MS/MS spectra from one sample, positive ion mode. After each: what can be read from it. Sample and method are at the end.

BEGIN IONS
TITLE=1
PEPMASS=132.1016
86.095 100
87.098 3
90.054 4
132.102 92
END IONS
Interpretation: Best ion formula, uncertain: C6H14NO2+. This scan alone may not settle the call. Observed at 0.3 min.

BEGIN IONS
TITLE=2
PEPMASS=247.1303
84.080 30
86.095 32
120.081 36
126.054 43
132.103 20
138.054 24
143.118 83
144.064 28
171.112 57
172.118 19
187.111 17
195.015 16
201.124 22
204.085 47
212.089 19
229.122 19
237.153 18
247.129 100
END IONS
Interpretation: The ion is C10H19N2O5+. This scan alone may not settle the call. Observed at 1.6 min.

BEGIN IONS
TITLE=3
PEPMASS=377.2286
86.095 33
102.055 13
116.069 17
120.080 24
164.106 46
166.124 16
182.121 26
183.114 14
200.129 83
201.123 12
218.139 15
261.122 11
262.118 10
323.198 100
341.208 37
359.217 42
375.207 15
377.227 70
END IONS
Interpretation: C17H33N2O7+; most likely C17H32N2O7 as [M+H]+. No structure assigned. This scan alone may not settle the call. Estimated probability 0.75. Observed at 2.2 min.
Fragment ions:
- 102.055 C4H8NO2+
- 116.069 C5H10NO2+
- 120.080 C8H10N+
- 164.106 C10H14NO+
- 200.129 C10H18NO3+ loss of C7H15NO4
- 201.123 C9H17N2O3+ loss of C8H16O4
- 218.139 C10H20NO4+ loss of C7H13NO3
- 261.122 C14H17N2O3+ loss of C3H16O4
- 262.118 C15H18O4+•
- 341.208 C17H29N2O5+ loss of 2 H2O
- 359.217 C17H31N2O6+ loss of H2O
- 377.227 C17H33N2O7+ (precursor)

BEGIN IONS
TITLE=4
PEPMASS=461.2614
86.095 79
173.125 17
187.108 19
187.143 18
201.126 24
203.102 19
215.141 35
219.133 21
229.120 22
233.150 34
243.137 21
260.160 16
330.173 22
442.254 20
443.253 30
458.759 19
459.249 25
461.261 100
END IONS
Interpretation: Best ion formula, uncertain: C20H37N4O8+. Estimated probability 0.57. Observed at 2.4 min.
Fragment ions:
- 187.108 C8H15N2O3+
- 187.143 C9H19N2O2+
- 201.126 C14H17O+
- 203.102 C8H15N2O4+
- 215.141 C13H17N3+•
- 219.133 C9H19N2O4+
- 229.120 C13H15N3O+•
- 233.150 C10H21N2O4+
- 243.137 C16H19O2+
- 260.160 C11H22N3O4+
- 461.261 C20H37N4O8+ (precursor)

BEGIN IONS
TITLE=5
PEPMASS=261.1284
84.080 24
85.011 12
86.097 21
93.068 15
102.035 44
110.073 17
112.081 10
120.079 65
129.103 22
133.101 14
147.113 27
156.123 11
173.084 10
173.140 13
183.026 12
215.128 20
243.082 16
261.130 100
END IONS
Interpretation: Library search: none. Formula: undetermined. Low-mass fragments fit 133.101 C10H13+, 129.103 C6H13N2O+. Observed at 2.6 min.

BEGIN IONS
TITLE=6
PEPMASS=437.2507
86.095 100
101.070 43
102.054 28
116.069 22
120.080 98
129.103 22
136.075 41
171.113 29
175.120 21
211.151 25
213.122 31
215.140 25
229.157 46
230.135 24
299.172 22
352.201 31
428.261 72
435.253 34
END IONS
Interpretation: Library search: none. Formula: undetermined. Low-mass fragments fit 129.103 C6H13N2O+, 120.080 C8H10N+, 102.054 C4H8NO2+, 101.070 C4H9N2O+. Possible markers: 120.080 (phenylalanine immonium). Observed at 3.0 min.

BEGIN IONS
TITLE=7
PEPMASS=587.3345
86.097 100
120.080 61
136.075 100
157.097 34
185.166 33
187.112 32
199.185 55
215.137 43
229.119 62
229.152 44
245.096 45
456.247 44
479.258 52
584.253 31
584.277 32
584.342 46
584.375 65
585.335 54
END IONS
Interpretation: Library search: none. Formula: undetermined. Low-mass fragments fit 120.080 C8H10N+, 86.097 C5H12N+. Possible markers: 120.080 (phenylalanine immonium), 86.097 (leucine or isoleucine immonium). Observed at 3.2 min.

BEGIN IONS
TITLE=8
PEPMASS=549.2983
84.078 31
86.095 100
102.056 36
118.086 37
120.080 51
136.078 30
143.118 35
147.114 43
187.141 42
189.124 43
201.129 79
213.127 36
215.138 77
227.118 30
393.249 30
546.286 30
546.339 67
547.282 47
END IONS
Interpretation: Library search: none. Formula: undetermined. Low-mass fragments fit 143.118 C7H15N2O+, 120.080 C8H10N+, 118.086 C5H12NO2+. Possible markers: 120.080 (phenylalanine immonium). Observed at 3.2 min.

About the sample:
Organism: Mus musculus
Mass spectrometer: maXis
Preparation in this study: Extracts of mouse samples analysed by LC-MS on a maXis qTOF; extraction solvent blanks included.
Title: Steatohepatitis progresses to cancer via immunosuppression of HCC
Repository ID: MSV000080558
